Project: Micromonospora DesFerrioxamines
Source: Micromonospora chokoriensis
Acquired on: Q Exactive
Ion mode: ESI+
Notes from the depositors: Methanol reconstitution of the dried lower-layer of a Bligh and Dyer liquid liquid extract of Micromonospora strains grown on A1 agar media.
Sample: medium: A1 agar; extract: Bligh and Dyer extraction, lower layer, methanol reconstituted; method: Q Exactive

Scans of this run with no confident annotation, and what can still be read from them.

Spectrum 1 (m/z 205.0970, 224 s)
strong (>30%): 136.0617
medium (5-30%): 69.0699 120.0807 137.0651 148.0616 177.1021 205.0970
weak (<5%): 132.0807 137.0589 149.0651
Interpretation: Ion formula C11H13N2O2+; adduct and structure open. A better scan would help confirm this.

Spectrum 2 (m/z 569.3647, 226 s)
strong (>30%): 267.1336 [C13H19N2O4+] 351.0522 369.0630 569.3646 [C27H49N6O7+ precursor]
medium (5-30%): 167.1176 [C9H15N2O+] 168.1019 [C9H14NO2+] 183.1128 [C9H15N2O2+] 185.1285 [C9H17N2O2+] 203.1388 [C9H19N2O3+] 285.1436 [C13H21N2O5+] 303.2386 [C14H31N4O3+] 369.2491 [C18H33N4O4+] 373.0471 385.2437 [C18H33N4O5+] 387.2601 [C18H35N4O5+] 391.0583 451.2557 [C22H35N4O6+] 469.2664 [C22H37N4O7+] 551.3528 [C27H47N6O6+ (loss of H2O)]
weak (<5%): 84.0807 [C5H10N+] 86.0963 [C5H12N+] 186.1125 [C9H16NO3+] 201.1233 [C9H17N2O3+] 268.1374 333.0407 351.2384 367.2329 [C18H31N4O4+] 469.3495 [C23H45N6O4+]
Interpretation: Likely formula C27H48N6O7 ([M+H]+, ion C27H49N6O7+). (p = 0.89)

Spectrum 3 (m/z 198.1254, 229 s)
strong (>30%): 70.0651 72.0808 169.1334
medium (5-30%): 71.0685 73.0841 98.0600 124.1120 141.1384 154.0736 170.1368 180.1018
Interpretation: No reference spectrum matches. No formula scored well. Small ions: 124.1120 C8H14N+, 98.0600 C5H8NO+, 72.0808 C4H10N+, 70.0651 C4H8N+. Often a marker: 70.0651 (proline immonium); isomers are possible.

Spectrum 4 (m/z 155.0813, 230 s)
strong (>30%): 155.0812 [C7H11N2O2+ precursor]
medium (5-30%): 70.0652 [C4H8N+ (loss of C3H3NO2)] 127.0866 [C6H11N2O+ (loss of CO)]
weak (<5%): 71.0685 82.0651 [C5H8N+ (loss of C2H3NO2)] 99.0917 [C5H11N2+ (loss of C2O2)] 113.0709 [C5H9N2O+ (loss of C2H2O)] 113.9637 153.0659
Interpretation: Tentatively Cyclo-prolylglycine, O=C1NCC(=O)N2CCCC12 or a related isomer (C7H10N2O2, [M+H]+). Likely class: Carboxylic acids and derivatives. (p = 0.66).
Chance of each structure for C7H10N2O2 [M+H]+: 66% Cyclo-prolylglycine, O=C1NCC(=O)N2CCCC12; 34% something else

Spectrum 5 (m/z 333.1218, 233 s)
strong (>30%): 158.0600 [C10H8NO+] 198.0549 [C12H8NO2+]
medium (5-30%): 159.0679 160.0757 [C10H10NO+] 174.0550 [C10H8NO2+] 315.1124 [C20H15N2O2+ (loss of H2O)] 333.1230 [C20H17N2O3+ precursor]
weak (<5%): 159.0631 199.0585
Interpretation: Likely formula C20H16N2O3 ([M+H]+, ion C20H17N2O3+). (p = 0.84)

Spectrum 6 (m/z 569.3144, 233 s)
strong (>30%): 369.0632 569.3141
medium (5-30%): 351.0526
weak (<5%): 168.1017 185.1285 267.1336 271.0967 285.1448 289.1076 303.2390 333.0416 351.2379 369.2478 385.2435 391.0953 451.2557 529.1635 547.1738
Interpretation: Ion formula C24H50NaO13+; adduct and structure open. This ion alone may not settle the call.

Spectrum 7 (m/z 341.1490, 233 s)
strong (>30%): 341.1492 [C19H21N2O4+ precursor]
medium (5-30%): 98.0601 [C5H8NO+] 144.0808 [C10H10N+] 206.0965 [C15H12N+] 223.1230 [C15H15N2+] 224.1070 [C15H14NO+] 241.1335 [C15H17N2O+] 299.0914 323.1386 [C19H19N2O3+ (loss of H2O)]
weak (<5%): 143.0730 158.0601 180.0807 [C13H10N+] 194.0965 [C14H12N+] 196.0757 [C13H10NO+] 196.1123 [C14H14N+] 212.1070 225.1103 242.1369 244.0969 [C14H14NO3+ (loss of C5H7NO)] 277.0269 281.0807 [C17H13O4+ (loss of C2H8N2)] 300.0945 301.1407 317.1012 318.1055 322.2487 323.2518 324.1425
Interpretation: Likely formula C19H20N2O4 ([M+H]+, ion C19H21N2O4+). (p = 0.84)

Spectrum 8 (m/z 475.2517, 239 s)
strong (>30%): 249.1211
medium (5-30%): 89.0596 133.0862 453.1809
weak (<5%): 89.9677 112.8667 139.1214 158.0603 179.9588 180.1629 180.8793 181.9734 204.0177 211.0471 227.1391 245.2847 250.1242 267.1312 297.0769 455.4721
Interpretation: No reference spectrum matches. No formula scored well. Small ions: 133.0862 C6H13O3+, 89.0596 C4H9O2+. Often a marker: 89.0596 (polyethylene glycol unit); isomers are possible.

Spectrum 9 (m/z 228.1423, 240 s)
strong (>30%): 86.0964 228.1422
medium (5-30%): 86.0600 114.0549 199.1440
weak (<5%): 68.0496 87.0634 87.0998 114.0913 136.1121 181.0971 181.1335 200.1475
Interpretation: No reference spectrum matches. No formula scored well. Small ions: 136.1121 C9H14N+, 114.0913 C6H12NO+, 86.0964 C5H12N+, 86.0600 C4H8NO+, 68.0496 C4H6N+. Often a marker: 86.0964 (leucine or isoleucine immonium); isomers are possible.

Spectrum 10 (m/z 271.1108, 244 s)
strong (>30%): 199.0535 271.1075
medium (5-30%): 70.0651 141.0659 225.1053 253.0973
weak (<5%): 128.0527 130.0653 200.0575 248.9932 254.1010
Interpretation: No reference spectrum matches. Candidate ion formulas, none certain: C12H19N2O3S+ (64% of fragment height). The first would be C12H18N2O3S as [M+H]+. Under C12H19N2O3S+: assigned ions: 225.1053 C11H17N2OS+, 199.0535 C8H11N2O2S+, 141.0659 C6H9N2O2+, 70.0651 C4H8N+. Neutral losses: CH2O2 to 225.1053.

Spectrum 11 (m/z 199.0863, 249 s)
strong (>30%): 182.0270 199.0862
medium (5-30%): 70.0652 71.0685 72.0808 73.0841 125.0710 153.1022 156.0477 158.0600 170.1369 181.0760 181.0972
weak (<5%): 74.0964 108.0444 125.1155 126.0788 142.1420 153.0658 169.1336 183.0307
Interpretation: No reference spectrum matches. No formula scored well. Neutral losses: H2O to 181.0760. Small ions: 72.0808 C4H10N+.

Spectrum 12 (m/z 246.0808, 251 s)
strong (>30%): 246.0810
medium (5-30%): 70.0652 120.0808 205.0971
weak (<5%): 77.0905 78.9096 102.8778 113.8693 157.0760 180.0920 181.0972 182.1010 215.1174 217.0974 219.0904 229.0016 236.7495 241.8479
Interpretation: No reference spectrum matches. No formula scored well. Small ions: 157.0760 C10H9N2+, 120.0808 C8H10N+, 70.0652 C4H8N+. Often a marker: 120.0808 (phenylalanine immonium), 70.0652 (proline immonium); isomers are possible.

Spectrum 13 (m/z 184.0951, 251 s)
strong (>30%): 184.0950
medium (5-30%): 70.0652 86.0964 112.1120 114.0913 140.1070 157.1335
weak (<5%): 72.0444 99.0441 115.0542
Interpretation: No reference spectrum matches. No formula scored well. Small ions: 140.1070 C8H14NO+, 114.0913 C6H12NO+, 112.1120 C7H14N+, 99.0441 C5H7O2+, 86.0964 C5H12N+, 72.0444 C3H6NO+, 70.0652 C4H8N+. Often a marker: 86.0964 (leucine or isoleucine immonium), 70.0652 (proline immonium); isomers are possible.

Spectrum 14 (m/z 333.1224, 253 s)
strong (>30%): 158.0601 [C10H8NO+] 333.1225 [C20H17N2O3+ precursor]
medium (5-30%): 160.0758 [C10H10NO+] 174.0550 [C10H8NO2+] 198.0550 [C12H8NO2+] 293.0935 [C17H13N2O3+ (loss of C3H4)] 311.0909 315.1122 [C20H15N2O2+ (loss of H2O)]
weak (<5%): 159.0632 159.0679
Interpretation: Likely formula C20H16N2O3 ([M+H]+, ion C20H17N2O3+). (p = 0.83)

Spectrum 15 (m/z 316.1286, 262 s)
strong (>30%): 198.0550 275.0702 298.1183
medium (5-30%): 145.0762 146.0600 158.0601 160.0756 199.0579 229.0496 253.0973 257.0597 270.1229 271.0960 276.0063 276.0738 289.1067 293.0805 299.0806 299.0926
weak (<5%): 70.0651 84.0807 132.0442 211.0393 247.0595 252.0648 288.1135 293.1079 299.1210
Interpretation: Likely formula C16H17N3O4 ([M+H]+, ion C16H18N3O4+).

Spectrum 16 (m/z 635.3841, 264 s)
strong (>30%): 89.0596 [C4H9O2+ (piece *CCOCCO)] 133.0858 [C6H13O3+ (piece *CCOCCOCCO)]
medium (5-30%): 87.0440 [C4H7O2+] 131.0704 [C6H11O3+] 177.1118 [C8H17O4+ (piece *CCOCCOCCOCCO)]
weak (<5%): 175.0968
Interpretation: Likely HO-PEG14-OH, OCCOCCOCCOCCOCCOCCOCCOCCOCCOCCOCCOCCOCCOCCO (C28H58O15, [M+H]+). Likely class: Organooxygen compounds. (p = 0.83).
Chance of each structure for C28H58O15 [M+H]+: 83% HO-PEG14-OH, OCCOCCOCCOCCOCCOCCOCCOCCOCCOCCOCCOCCOCCOCCO; 17% something else

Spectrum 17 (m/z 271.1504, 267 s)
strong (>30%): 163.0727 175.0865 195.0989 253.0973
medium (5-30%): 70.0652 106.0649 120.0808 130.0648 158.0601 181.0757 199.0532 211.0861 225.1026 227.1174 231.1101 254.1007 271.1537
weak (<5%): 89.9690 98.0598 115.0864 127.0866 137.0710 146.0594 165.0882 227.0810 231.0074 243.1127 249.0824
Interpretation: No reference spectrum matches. No formula scored well. Small ions: 70.0652 C4H8N+. Often a marker: 70.0652 (proline immonium); isomers are possible.

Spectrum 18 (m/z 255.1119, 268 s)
strong (>30%): 255.1127 [C15H15N2O2+ precursor]
medium (5-30%): 70.0652 [C4H8N+] 157.0760 [C10H9N2+ (loss of C5H6O2)] 185.0710 [C11H9N2O+ (loss of C4H6O)] 223.0866 [C14H11N2O+ (loss of CH4O)] 227.0848
weak (<5%): 98.0598 130.0651 [C9H8N+] 158.0794 183.0583 186.0741 213.0688 214.2164 224.0897 237.1026 [C15H13N2O+ (loss of H2O)]
Interpretation: Ion formula probably C15H15N2O2+. (p = 0.60)

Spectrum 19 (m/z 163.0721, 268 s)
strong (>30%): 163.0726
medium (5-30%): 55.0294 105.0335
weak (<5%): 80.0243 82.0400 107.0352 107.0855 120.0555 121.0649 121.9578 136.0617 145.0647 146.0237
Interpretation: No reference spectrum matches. No formula scored well. Small ions: 120.0555 C6H6N3+, 107.0855 C8H11+, 107.0352 C4H3N4+, 82.0400 C3H4N3+, 80.0243 C3H2N3+, 55.0294 C2H3N2+.
